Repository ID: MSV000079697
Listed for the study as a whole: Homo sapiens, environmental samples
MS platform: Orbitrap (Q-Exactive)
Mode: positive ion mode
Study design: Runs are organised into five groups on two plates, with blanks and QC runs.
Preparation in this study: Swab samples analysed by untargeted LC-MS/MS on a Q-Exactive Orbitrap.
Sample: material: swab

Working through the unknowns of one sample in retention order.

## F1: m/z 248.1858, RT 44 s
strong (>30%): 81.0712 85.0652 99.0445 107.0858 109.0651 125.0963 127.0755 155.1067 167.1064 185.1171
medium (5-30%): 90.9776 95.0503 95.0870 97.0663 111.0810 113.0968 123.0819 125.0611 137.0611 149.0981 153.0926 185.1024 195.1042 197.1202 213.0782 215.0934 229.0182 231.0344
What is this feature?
Main product ions: 185.1171 C10H17O3+, 167.1064 C10H15O2+, 155.1067 C9H15O2+. C12H26NO4+; most likely C12H22O4 as [M+NH4]+. No structure assigned. (p = 0.80)

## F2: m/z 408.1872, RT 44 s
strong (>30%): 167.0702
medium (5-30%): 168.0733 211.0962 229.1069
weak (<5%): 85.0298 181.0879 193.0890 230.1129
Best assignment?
Tentatively COc1cc(CC(O)CO)cc(OC)c1OC1OC(CO)C(O)C(O)C1O or a related isomer (C17H26O10, [M+NH4]+). (p = 0.53).
Structure candidates for C17H26O10 [M+NH4]+, most likely first: COc1cc(CC(O)CO)cc(OC)c1OC1OC(CO)C(O)C(O)C1O, p=0.53 | Todatriol glucoside, COc1cc(CC(O)COC2OC(CO)C(O)C(O)C2O)cc(O)c1OC, p=0.10 | COc1cc(CC(O)COC2OC(CO)C(O)C(O)C2O)cc(OC)c1O, p=0.06 | not listed, p=0.31

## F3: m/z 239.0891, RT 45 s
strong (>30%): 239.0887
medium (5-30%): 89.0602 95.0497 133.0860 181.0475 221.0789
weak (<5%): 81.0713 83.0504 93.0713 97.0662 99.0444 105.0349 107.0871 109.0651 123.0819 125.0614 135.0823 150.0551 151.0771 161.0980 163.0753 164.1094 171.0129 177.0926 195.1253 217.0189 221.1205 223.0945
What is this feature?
Precursor loses H2O to 221.0789. Ion formula C10H16NaO5+; adduct and structure open. This scan alone may not settle the call.

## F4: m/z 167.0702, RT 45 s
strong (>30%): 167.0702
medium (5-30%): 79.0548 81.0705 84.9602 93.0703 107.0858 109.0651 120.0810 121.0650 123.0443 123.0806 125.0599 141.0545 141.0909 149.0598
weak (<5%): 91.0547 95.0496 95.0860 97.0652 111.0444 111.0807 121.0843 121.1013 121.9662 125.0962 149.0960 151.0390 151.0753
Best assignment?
Precursor loses H2O to 149.0598, C2H2O to 125.0599, CH2O2 to 121.0650, C3H2O3 to 81.0705. Low-mass fragments fit 125.0599 C7H9O2+, 123.0443 C7H7O2+, 109.0651 C7H9O+, 107.0858 C8H11+, 81.0705 C6H9+.

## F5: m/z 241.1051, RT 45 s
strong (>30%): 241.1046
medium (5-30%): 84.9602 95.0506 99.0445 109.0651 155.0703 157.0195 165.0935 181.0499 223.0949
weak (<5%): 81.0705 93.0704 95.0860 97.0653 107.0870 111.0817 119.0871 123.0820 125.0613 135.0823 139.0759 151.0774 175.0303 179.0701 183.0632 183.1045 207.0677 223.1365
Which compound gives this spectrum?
Precursor loses H2O to 223.0949. Tentative composition C10H18NaO5+. Another ion of the same compound would help confirm this.

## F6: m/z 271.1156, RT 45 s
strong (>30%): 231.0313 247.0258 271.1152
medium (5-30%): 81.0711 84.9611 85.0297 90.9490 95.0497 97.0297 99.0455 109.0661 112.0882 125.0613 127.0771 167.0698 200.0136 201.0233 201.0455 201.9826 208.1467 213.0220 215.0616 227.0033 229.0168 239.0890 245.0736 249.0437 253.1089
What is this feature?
Precursor loses CH4O to 239.0890. Low-mass fragments fit 95.0497 C6H7O+.

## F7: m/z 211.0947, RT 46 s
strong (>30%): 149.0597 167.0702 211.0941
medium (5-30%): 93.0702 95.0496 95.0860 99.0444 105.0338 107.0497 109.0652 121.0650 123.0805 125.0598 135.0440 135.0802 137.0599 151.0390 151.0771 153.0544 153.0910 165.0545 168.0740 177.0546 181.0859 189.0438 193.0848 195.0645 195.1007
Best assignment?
Precursor loses H2O to 193.0848. Tentative composition C9H16NaO4+. This scan alone may not settle the call.

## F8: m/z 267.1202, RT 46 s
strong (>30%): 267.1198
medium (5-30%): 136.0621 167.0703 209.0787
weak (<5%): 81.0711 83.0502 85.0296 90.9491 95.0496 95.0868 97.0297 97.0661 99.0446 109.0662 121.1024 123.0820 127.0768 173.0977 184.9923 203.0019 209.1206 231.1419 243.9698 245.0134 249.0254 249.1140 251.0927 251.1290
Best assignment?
Tentative composition C12H20NaO5+. This scan alone may not settle the call.

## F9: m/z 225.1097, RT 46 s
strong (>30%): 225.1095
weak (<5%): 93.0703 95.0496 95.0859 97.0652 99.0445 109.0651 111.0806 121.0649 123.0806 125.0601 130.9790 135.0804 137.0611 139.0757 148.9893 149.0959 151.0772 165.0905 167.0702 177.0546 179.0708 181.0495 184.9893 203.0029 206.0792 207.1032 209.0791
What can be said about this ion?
Fragment formulas: 209.0791 C9H14NaO4+, 111.0806 C7H11O+, 109.0651 C7H9O+, 95.0496 C6H7O+. C10H18NaO4+; most likely C10H18O4 as [M+Na]+. No structure assigned.

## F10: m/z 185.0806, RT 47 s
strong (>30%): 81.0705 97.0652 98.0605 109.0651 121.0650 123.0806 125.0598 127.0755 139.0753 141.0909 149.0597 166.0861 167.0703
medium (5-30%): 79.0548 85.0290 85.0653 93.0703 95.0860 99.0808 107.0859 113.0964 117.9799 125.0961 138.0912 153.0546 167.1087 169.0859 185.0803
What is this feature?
Precursor loses CO2 to 141.0909, CH2O2 to 139.0753, C2H4O2 to 125.0598, CH2O2 + H2O to 121.0650. Fragment formulas: 125.0598 C7H9O2+, 109.0651 C7H9O+. C9H13O4+; most likely C9H12O4 as [M+H]+. No structure assigned. (p = 0.79).
Structure candidates for C9H12O4 [M+H]+, most likely first: Vanylglycol, COc1cc(C(O)CO)ccc1O, p=0.15 | not listed, p=0.85

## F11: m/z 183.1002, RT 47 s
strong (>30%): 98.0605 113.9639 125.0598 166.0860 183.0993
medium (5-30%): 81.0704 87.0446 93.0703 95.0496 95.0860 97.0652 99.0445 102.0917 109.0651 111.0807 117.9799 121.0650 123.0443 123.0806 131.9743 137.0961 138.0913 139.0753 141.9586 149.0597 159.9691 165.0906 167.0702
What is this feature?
Precursor loses H2O to 165.0906, CH2O2 to 137.0961. Low-mass fragments fit 125.0598 C7H9O2+, 99.0445 C5H7O2+, 97.0652 C6H9O+, 95.0496 C6H7O+, 87.0446 C4H7O2+.

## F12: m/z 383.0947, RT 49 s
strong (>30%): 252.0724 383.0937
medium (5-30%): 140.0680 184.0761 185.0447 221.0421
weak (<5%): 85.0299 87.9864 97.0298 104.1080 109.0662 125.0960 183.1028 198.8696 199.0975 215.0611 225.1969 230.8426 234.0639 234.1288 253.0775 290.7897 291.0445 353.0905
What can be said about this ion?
Precursor loses C6H10O5 to 221.0421. Ion formula C15H20NaO10+; adduct and structure open. This scan alone may not settle the call.

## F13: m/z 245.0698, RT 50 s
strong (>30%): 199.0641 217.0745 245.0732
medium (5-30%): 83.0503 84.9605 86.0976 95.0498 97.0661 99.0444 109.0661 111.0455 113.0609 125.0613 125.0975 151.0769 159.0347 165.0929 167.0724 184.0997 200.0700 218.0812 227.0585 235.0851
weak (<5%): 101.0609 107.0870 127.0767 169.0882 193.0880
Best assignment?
Reads as metal adduct ion. This scan alone may not settle the call. (p = 0.83)

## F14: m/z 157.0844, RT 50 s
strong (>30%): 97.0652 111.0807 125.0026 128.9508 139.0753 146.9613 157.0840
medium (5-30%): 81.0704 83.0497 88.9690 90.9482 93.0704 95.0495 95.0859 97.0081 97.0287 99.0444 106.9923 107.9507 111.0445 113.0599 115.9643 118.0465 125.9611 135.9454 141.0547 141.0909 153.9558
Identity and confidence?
Precursor loses H2O to 139.0753. Low-mass fragments fit 113.0599 C6H9O2+, 111.0807 C7H11O+, 111.0445 C6H7O2+, 99.0444 C5H7O2+, 97.0652 C6H9O+.

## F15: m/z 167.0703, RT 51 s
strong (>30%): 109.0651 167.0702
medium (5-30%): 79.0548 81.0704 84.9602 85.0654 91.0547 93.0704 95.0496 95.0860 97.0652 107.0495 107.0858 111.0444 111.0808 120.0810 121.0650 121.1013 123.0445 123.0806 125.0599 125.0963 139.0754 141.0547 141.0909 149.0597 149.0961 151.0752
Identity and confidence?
Precursor loses C2H2O to 125.0599, CH2O2 to 121.0650, C2H2O3 to 93.0704, C3H2O3 to 81.0704. Low-mass fragments fit 125.0599 C7H9O2+, 121.0650 C8H9O+, 109.0651 C7H9O+, 107.0858 C8H11+, 81.0704 C6H9+.
